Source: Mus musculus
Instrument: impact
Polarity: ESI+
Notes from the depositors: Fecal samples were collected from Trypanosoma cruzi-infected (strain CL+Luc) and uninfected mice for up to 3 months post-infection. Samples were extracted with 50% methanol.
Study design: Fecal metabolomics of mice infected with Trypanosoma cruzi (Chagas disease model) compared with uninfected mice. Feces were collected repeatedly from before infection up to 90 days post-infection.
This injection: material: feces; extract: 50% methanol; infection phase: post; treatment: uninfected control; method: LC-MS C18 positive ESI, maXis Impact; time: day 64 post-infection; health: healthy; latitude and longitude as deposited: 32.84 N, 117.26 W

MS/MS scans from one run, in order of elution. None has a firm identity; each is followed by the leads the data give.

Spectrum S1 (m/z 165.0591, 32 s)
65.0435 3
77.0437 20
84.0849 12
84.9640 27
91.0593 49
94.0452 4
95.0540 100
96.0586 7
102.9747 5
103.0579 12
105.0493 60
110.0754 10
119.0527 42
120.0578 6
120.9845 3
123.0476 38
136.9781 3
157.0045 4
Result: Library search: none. No formula scored well. Neutral losses: C2H2O to 123.0476, CH2O2 to 119.0527, C2H2O3 to 91.0593.

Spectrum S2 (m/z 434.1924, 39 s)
84.0854 12
86.1018 18
110.0760 11
127.0902 18
129.1069 28
130.0898 20
143.1218 15
147.1154 28
169.1001 36
201.0724 25
257.2022 9
272.1416 13
289.1704 9
323.1587 16 C12H27N4O2S2+
392.1838 18 C15H30N5O3S2+
416.1760 11
432.2524 18
434.1906 100 precursor
Result: Likely formula C17H31N5O4S2 ([M+H]+, ion C17H32N5O4S2+). A better scan would help confirm this.

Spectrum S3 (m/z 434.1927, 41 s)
84.0856 11
86.1017 14
110.0748 10
127.0909 16
129.1066 19
130.0903 11
143.1227 10
147.1167 22 C11H15+
169.1007 39 C13H13+
201.0726 27
257.1988 9 C12H25N4O2+
272.1410 8
306.1315 10
323.1580 13
392.1805 15 C15H30N5O3S2+
416.1787 8 C17H30N5O3S2+
432.2519 10
434.1898 100 precursor
Result: Likely formula C17H31N5O4S2 ([M+H]+, ion C17H32N5O4S2+). A better scan would help confirm this.
